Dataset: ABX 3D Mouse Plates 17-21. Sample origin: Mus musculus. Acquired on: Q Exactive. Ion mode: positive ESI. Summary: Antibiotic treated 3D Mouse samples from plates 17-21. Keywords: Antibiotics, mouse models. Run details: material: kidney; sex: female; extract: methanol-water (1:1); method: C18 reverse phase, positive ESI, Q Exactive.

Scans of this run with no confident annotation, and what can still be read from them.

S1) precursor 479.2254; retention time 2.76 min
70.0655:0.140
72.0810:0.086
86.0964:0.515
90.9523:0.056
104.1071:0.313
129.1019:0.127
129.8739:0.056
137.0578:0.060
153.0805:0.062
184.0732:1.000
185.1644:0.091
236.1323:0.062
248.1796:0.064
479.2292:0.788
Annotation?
Fragments with one fitting formula: 129.1019 C6H13N2O+, 104.1071 C5H14NO+, 86.0964 C5H12N+, 72.0810 C4H10N+, 70.0655 C4H8N+. Often a marker: 104.1071 (choline); isomers are possible. No confident formula. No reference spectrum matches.

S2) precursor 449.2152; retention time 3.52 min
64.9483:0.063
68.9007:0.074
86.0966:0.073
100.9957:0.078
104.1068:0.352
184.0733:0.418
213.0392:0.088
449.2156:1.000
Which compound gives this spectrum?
Fragments with one fitting formula: 104.1068 C5H14NO+, 86.0966 C5H12N+. Often a marker: 104.1068 (choline); isomers are possible. No confident formula. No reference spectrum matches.

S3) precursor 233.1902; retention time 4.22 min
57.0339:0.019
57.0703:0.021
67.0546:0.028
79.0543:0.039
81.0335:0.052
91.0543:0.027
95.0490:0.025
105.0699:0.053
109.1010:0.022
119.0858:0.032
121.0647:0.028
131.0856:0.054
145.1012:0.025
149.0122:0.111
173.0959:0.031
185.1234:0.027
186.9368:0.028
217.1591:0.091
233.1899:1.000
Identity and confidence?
Ion formula probably C16H25O+.
Peaks: 57.0339 = C3H5O+ | 57.0703 = C4H9+ | 67.0546 = C5H7+ | 79.0543 = C6H7+ | 81.0335 = C5H5O+ | 91.0543 = C7H7+ | 95.0490 = C6H7O+ | 105.0699 = C8H9+ | 109.1010 = C8H13+ | 119.0858 = C9H11+ | 121.0647 = C8H9O+ | 131.0856 = C10H11+ | 145.1012 = C11H13+ (loss of C5H12O) | 217.1591 = C15H21O+ (loss of CH4) | 233.1899 = precursor

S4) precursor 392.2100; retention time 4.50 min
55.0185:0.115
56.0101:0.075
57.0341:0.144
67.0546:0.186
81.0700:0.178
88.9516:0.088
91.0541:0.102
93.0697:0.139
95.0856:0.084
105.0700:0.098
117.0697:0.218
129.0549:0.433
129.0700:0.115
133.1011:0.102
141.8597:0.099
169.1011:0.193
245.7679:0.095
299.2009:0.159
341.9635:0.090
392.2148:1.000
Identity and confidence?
Fragments with one fitting formula: 169.1011 C13H13+, 133.1011 C10H13+, 129.0700 C10H9+, 129.0549 C6H9O3+, 117.0697 C9H9+, 105.0700 C8H9+, 95.0856 C7H11+, 93.0697 C7H9+, 91.0541 C7H7+, 81.0700 C6H9+, 67.0546 C5H7+, 57.0341 C3H5O+. Often a marker: 91.0541 (benzyl or tropylium); isomers are possible. Tentative formulas, best first: C20H31N3O3P+ 0.47. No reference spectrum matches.

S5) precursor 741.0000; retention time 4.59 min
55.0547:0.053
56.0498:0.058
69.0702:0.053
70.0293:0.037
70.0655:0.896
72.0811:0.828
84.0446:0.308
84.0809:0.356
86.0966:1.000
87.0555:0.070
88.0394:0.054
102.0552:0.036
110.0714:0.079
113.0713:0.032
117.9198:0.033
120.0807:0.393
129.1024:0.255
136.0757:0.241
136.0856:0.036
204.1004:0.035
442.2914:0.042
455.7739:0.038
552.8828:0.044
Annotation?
Fragments with one fitting formula: 136.0757 C8H10NO+, 129.1024 C6H13N2O+, 120.0807 C8H10N+, 110.0714 C5H8N3+, 88.0394 C3H6NO2+, 87.0555 C3H7N2O+, 86.0966 C5H12N+, 84.0809 C5H10N+, 84.0446 C4H6NO+, 72.0811 C4H10N+, 70.0655 C4H8N+, 69.0702 C5H9+, 56.0498 C3H6N+, 55.0547 C4H7+. Often a marker: 136.0757 (tyrosine immonium), 120.0807 (phenylalanine immonium), 86.0966 (leucine or isoleucine immonium); isomers are possible. No confident formula. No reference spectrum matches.

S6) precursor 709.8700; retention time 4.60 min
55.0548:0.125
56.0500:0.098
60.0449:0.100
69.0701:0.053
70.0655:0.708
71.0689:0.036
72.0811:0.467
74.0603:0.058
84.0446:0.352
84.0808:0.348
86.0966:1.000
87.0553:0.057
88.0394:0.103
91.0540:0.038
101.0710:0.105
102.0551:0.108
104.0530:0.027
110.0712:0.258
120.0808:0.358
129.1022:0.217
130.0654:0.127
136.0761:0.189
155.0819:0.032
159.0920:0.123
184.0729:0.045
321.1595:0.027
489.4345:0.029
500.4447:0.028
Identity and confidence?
Fragments with one fitting formula: 159.0920 C10H11N2+, 136.0761 C8H10NO+, 130.0654 C9H8N+, 129.1022 C6H13N2O+, 120.0808 C8H10N+, 110.0712 C5H8N3+, 102.0551 C4H8NO2+, 101.0710 C4H9N2O+, 88.0394 C3H6NO2+, 87.0553 C3H7N2O+, 86.0966 C5H12N+, 84.0808 C5H10N+, 84.0446 C4H6NO+, 74.0603 C3H8NO+, 72.0811 C4H10N+, 70.0655 C4H8N+, 69.0701 C5H9+, 60.0449 C2H6NO+, 56.0500 C3H6N+, 55.0548 C4H7+. Often a marker: 136.0761 (tyrosine immonium), 120.0808 (phenylalanine immonium), 110.0712 (histidine immonium); isomers are possible. No confident formula. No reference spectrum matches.

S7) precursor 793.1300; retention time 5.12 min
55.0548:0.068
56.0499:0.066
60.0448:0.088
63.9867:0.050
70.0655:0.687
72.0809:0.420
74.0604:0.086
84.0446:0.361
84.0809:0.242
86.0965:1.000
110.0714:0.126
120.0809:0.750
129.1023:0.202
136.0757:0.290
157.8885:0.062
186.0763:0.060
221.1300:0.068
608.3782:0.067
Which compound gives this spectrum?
Fragments with one fitting formula: 136.0757 C8H10NO+, 129.1023 C6H13N2O+, 120.0809 C8H10N+, 110.0714 C5H8N3+, 86.0965 C5H12N+, 84.0809 C5H10N+, 84.0446 C4H6NO+, 74.0604 C3H8NO+, 72.0809 C4H10N+, 70.0655 C4H8N+, 60.0448 C2H6NO+, 56.0499 C3H6N+. Often a marker: 136.0757 (tyrosine immonium), 120.0809 (phenylalanine immonium), 86.0965 (leucine or isoleucine immonium); isomers are possible. No confident formula. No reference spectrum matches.

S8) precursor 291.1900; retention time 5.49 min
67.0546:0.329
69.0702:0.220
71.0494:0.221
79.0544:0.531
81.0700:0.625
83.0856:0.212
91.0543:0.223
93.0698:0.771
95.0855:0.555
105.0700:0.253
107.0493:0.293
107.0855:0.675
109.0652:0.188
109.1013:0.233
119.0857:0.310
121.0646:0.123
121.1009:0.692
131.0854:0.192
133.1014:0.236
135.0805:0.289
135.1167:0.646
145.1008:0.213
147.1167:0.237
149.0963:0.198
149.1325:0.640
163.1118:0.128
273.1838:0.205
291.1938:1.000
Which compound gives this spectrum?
Fragments with one fitting formula: 149.1325 C11H17+, 147.1167 C11H15+, 145.1008 C11H13+, 135.1167 C10H15+, 133.1014 C10H13+, 131.0854 C10H11+, 121.1009 C9H13+, 119.0857 C9H11+, 109.1013 C8H13+, 107.0855 C8H11+, 105.0700 C8H9+, 95.0855 C7H11+, 93.0698 C7H9+, 91.0543 C7H7+, 83.0856 C6H11+, 81.0700 C6H9+, 79.0544 C6H7+, 71.0494 C4H7O+, 69.0702 C5H9+, 67.0546 C5H7+. Often a marker: 91.0543 (benzyl or tropylium); isomers are possible. No confident formula. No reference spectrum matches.

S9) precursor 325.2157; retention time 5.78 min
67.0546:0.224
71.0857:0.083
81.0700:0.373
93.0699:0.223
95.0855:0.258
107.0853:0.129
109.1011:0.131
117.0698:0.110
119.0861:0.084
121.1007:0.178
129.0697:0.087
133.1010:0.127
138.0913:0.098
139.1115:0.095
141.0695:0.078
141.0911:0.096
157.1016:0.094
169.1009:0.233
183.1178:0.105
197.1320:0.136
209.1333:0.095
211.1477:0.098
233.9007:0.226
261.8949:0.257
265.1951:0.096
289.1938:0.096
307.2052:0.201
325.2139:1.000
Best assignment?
Precursor loses H2O to 307.2052, 2 H2O to 289.1938, C2H4O2 to 265.1951. Fragments with one fitting formula: 169.1009 C13H13+, 157.1016 C12H13+, 141.0911 C8H13O2+, 141.0695 C11H9+, 139.1115 C9H15O+, 133.1010 C10H13+, 129.0697 C10H9+, 121.1007 C9H13+, 119.0861 C9H11+, 117.0698 C9H9+, 109.1011 C8H13+, 107.0853 C8H11+, 95.0855 C7H11+, 93.0699 C7H9+, 81.0700 C6H9+, 71.0857 C5H11+, 67.0546 C5H7+. No confident formula. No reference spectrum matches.

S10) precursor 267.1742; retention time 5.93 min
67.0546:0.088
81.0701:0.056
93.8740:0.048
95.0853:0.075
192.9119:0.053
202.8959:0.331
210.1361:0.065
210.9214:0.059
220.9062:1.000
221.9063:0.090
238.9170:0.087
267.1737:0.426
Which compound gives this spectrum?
Composition C19H23O+; not identified further. Another ion of the same compound would help confirm this. Much of the strong signal is not assigned to this ion.

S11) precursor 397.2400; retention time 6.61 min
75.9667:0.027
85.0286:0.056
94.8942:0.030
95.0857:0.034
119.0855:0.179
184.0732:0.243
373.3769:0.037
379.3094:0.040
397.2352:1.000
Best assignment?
Fragments with one fitting formula: 119.0855 C9H11+, 95.0857 C7H11+, 85.0286 C4H5O2+. Tentative formulas, best first: C22H37O4S+ 0.39. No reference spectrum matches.

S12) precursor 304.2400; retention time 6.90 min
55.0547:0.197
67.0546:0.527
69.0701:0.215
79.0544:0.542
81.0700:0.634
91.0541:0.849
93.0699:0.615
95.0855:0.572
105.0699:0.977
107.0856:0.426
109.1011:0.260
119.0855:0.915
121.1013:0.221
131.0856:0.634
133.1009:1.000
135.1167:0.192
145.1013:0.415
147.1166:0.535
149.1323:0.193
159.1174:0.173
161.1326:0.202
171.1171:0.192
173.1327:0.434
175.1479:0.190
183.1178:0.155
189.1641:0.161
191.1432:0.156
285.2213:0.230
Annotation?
Fragments with one fitting formula: 173.1327 C13H17+, 171.1171 C13H15+, 161.1326 C12H17+, 159.1174 C12H15+, 149.1323 C11H17+, 147.1166 C11H15+, 145.1013 C11H13+, 135.1167 C10H15+, 133.1009 C10H13+, 131.0856 C10H11+, 121.1013 C9H13+, 119.0855 C9H11+, 109.1011 C8H13+, 107.0856 C8H11+, 105.0699 C8H9+, 95.0855 C7H11+, 93.0699 C7H9+, 91.0541 C7H7+, 81.0700 C6H9+, 79.0544 C6H7+, 69.0701 C5H9+, 67.0546 C5H7+, 55.0547 C4H7+. Often a marker: 91.0541 (benzyl or tropylium); isomers are possible. No confident formula. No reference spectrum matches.
